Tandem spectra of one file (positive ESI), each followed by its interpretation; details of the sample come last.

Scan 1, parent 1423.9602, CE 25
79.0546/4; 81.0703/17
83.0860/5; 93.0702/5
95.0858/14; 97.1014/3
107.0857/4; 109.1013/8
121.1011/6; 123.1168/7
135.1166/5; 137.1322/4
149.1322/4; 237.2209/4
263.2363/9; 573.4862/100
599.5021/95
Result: Ion formula C79H141O17P2+; adduct and structure open. Much of the strong signal is not assigned to this ion. RT 914 s.

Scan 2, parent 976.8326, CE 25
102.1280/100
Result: Ion formula probably C63H110NO6+. RT 916 s.

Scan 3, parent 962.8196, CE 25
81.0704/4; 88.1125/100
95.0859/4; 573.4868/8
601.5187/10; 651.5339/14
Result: Ion formula probably C62H108NO6+. This scan alone may not settle the call. RT 916 s.
Fragment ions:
  m/z 95.0859 C7H11+
  m/z 573.4868 C37H65O4+
  m/z 601.5187 C39H69O4+
  m/z 651.5339 C43H71O4+

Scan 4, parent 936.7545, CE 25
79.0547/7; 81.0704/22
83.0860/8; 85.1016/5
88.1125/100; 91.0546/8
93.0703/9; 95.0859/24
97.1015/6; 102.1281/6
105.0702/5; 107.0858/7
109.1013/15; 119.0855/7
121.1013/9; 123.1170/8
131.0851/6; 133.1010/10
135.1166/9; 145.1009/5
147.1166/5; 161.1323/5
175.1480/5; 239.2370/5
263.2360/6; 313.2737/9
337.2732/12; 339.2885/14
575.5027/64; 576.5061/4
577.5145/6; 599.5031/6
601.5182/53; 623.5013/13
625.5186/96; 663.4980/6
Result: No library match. No formula scored well. Low-mass fragments fit 161.1323 C12H17+, 147.1166 C11H15+, 135.1166 C10H15+, 133.1010 C10H13+, 131.0851 C10H11+, 123.1170 C9H15+, 121.1013 C9H13+, 119.0855 C9H11+, 109.1013 C8H13+, 107.0858 C8H11+, 105.0702 C8H9+, 102.1281 C6H16N+, 97.1015 C7H13+, 95.0859 C7H11+, 93.0703 C7H9+, 91.0546 C7H7+, 88.1125 C5H14N+, 85.1016 C6H13+, 83.0860 C6H11+, 81.0704 C6H9+, 79.0547 C6H7+. RT 916 s.

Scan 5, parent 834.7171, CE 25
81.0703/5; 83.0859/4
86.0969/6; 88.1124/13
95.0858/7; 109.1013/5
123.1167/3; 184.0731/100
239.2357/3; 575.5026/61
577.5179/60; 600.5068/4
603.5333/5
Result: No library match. No formula scored well. Low-mass fragments fit 109.1013 C8H13+, 95.0858 C7H11+, 88.1124 C5H14N+, 86.0969 C5H12N+, 81.0703 C6H9+. RT 917 s.

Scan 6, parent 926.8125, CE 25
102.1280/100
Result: Ion formula probably C59H108NO6+. Class: Glycerolipids. RT 918 s.

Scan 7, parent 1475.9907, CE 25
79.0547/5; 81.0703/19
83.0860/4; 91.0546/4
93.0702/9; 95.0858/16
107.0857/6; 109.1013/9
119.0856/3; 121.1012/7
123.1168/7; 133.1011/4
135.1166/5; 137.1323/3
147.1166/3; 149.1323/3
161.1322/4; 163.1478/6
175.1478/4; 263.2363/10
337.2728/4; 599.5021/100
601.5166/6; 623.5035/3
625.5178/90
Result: Ion formula probably C83H145O17P2+. Much of the strong signal is not assigned to this ion. RT 918 s.

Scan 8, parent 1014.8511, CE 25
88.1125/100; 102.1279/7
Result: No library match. No formula scored well. Low-mass fragments fit 102.1279 C6H16N+, 88.1125 C5H14N+. RT 919 s.

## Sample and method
Species: Mus musculus
MS platform: Thermo Q Exactive Plus Orbitrap
Genotype: wild type
Method: positive mode, reversed phase C18
Material: liver
Treatment: 24 h fasting, no NAC
Run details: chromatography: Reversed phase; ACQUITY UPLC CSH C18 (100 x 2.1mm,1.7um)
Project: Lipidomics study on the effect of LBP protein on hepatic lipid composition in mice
